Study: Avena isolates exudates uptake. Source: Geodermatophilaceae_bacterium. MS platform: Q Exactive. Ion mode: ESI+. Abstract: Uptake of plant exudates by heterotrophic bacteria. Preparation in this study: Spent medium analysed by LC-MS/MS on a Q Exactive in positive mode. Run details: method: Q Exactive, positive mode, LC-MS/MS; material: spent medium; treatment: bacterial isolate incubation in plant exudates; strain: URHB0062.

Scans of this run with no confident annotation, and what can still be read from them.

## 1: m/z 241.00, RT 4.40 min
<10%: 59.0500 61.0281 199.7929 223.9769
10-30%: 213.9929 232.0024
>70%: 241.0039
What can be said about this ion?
Low-mass fragments fit 61.0281 C2H5O2+. No formula scored well. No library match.

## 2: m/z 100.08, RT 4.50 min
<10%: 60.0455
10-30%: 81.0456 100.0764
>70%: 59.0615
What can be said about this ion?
No formula scored well. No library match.

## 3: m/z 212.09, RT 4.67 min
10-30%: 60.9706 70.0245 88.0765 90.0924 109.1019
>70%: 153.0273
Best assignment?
Low-mass fragments fit 90.0924 C4H12NO+, 88.0765 C4H10NO+. No formula scored well. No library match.

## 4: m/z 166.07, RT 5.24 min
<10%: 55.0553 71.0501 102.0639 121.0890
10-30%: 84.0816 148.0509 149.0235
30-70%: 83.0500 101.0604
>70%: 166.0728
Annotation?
Low-mass fragments fit 55.0553 C4H7+. No formula scored well. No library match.

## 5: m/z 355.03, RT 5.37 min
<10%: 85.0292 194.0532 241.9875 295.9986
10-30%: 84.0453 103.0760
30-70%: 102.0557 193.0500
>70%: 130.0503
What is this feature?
Low-mass fragments fit 130.0503 C5H8NO3+, 102.0557 C4H8NO2+, 84.0453 C4H6NO+. Often a marker: 84.0453 (glutamate or glutamine fragment); isomers are possible. No formula scored well. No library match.

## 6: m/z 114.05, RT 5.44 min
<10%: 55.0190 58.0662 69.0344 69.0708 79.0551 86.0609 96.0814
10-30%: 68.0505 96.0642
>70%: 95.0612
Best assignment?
Low-mass fragments fit 69.0708 C5H9+. No formula scored well. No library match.

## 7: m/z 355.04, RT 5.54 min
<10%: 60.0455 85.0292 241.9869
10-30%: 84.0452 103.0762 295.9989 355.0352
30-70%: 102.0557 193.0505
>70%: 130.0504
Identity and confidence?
Low-mass fragments fit 130.0504 C5H8NO3+, 103.0762 C5H11O2+, 102.0557 C4H8NO2+, 85.0292 C4H5O2+, 84.0452 C4H6NO+. Often a marker: 84.0452 (glutamate or glutamine fragment); isomers are possible. No formula scored well. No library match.

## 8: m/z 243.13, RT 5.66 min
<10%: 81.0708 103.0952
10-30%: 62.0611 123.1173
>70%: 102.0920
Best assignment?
Low-mass fragments fit 62.0611 C2H8NO+. No formula scored well. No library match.

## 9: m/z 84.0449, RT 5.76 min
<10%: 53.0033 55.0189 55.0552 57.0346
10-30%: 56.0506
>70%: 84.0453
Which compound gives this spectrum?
Low-mass fragments fit 56.0506 C3H6N+, 55.0189 C3H3O+. No formula scored well. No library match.

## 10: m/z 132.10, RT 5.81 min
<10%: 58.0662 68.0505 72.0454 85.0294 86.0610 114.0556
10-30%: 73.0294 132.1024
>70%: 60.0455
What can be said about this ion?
Low-mass fragments fit 86.0610 C4H8NO+, 72.0454 C3H6NO+, 60.0455 C2H6NO+, 58.0662 C3H8N+. No formula scored well. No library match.

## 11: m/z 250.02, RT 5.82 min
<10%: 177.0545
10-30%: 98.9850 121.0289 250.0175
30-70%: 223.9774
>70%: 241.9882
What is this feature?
Reads as inorganic or metal-containing ion.

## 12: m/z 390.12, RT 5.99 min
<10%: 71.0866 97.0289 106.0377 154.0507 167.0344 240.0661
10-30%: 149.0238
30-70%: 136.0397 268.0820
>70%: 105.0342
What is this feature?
Low-mass fragments fit 71.0866 C5H11+. No formula scored well. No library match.

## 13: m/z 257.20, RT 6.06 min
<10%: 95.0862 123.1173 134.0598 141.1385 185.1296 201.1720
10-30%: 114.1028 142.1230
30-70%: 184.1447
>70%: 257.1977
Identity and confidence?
Low-mass fragments fit 141.1385 C8H17N2+, 123.1173 C9H15+, 95.0862 C7H11+. No formula scored well. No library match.

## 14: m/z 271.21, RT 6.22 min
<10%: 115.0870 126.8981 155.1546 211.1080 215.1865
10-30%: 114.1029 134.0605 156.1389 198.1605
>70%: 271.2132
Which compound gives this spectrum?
No formula scored well. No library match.

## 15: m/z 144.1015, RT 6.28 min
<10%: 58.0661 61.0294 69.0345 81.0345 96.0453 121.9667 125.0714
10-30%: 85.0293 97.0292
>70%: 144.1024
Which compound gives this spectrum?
Low-mass fragments fit 85.0293 C4H5O2+, 69.0345 C4H5O+, 61.0294 C2H5O2+, 58.0661 C3H8N+. No formula scored well. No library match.

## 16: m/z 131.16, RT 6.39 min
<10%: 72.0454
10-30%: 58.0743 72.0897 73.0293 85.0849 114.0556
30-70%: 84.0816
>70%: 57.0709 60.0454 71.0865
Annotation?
No formula scored well. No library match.

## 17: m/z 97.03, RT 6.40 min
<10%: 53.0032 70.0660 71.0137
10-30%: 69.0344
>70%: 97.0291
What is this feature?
Low-mass fragments fit 71.0137 C3H3O2+, 69.0344 C4H5O+. No formula scored well. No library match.

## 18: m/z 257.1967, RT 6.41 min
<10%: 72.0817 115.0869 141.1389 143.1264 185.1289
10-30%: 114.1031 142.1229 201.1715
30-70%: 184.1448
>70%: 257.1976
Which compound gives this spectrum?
Low-mass fragments fit 141.1389 C8H17N2+, 115.0869 C5H11N2O+, 72.0817 C4H10N+. No formula scored well. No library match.

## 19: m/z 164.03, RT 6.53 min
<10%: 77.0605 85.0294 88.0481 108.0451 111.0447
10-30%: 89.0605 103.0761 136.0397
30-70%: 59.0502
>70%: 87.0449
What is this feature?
No formula scored well. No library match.

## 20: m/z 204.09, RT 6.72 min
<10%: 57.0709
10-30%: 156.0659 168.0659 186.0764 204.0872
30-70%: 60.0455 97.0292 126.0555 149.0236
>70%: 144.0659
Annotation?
Low-mass fragments fit 60.0455 C2H6NO+, 57.0709 C4H9+. No formula scored well. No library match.

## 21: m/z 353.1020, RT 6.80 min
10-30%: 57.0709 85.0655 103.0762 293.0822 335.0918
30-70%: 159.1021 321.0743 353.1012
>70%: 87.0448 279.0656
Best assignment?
Low-mass fragments fit 103.0762 C5H11O2+, 87.0448 C4H7O2+, 57.0709 C4H9+. No formula scored well. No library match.

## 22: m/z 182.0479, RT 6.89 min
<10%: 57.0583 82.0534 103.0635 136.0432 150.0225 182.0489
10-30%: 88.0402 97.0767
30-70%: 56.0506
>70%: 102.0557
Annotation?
Low-mass fragments fit 102.0557 C4H8NO2+, 88.0402 C3H6NO2+, 56.0506 C3H6N+. No formula scored well. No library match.

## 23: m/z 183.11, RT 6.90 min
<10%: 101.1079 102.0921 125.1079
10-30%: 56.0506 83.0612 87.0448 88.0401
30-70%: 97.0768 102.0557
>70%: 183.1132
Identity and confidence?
Low-mass fragments fit 102.0921 C5H12NO+, 102.0557 C4H8NO2+, 101.1079 C5H13N2+, 88.0401 C3H6NO2+, 87.0448 C4H7O2+, 56.0506 C3H6N+. No formula scored well. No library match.

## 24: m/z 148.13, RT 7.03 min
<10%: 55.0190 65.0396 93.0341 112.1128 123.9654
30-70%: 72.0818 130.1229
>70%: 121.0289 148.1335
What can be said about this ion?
No formula scored well. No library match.

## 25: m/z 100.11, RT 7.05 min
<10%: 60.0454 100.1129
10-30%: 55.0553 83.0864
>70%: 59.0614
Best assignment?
No formula scored well. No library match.

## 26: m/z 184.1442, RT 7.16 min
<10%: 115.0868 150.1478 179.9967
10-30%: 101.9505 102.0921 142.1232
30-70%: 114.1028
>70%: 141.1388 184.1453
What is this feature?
Low-mass fragments fit 141.1388 C8H17N2+, 115.0868 C5H11N2O+, 102.0921 C5H12NO+. No formula scored well. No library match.

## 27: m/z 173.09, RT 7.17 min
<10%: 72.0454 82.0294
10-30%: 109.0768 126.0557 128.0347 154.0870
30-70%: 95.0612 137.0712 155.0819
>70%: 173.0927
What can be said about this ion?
No formula scored well. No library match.

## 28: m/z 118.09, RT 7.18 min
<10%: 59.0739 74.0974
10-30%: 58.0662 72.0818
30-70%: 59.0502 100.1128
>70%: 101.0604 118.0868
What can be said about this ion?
No formula scored well. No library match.

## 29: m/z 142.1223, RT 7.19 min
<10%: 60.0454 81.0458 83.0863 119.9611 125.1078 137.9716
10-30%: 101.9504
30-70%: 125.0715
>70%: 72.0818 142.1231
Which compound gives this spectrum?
Low-mass fragments fit 83.0863 C6H11+, 72.0818 C4H10N+, 60.0454 C2H6NO+. No formula scored well. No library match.

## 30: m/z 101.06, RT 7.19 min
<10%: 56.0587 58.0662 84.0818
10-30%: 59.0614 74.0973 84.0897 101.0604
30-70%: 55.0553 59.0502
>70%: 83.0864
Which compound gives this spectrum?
Low-mass fragments fit 59.0614 C2H7N2+, 59.0502 C3H7O+, 55.0553 C4H7+. No formula scored well. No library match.

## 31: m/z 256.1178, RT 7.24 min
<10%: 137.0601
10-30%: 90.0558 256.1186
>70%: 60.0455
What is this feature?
Low-mass fragments fit 90.0558 C3H8NO2+, 60.0455 C2H6NO+. No formula scored well. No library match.

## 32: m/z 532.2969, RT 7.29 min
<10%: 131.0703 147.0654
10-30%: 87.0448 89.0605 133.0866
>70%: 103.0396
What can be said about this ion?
Low-mass fragments fit 103.0396 C4H7O3+, 89.0605 C4H9O2+, 87.0448 C4H7O2+. Often a marker: 89.0605 (polyethylene glycol unit); isomers are possible. No formula scored well. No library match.

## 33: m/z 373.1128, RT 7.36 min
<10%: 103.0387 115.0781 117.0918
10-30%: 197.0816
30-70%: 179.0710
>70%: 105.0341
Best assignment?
Low-mass fragments fit 103.0387 C4H7O3+. No formula scored well. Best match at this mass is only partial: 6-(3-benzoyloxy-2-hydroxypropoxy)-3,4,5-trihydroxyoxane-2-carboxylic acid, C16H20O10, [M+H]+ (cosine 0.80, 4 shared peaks).

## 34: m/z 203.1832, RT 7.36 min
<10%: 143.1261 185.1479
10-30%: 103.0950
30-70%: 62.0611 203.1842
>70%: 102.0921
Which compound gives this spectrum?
Ion formula C11H24NO2+; adduct and structure open. The selected precursor is its M+1 isotope peak.
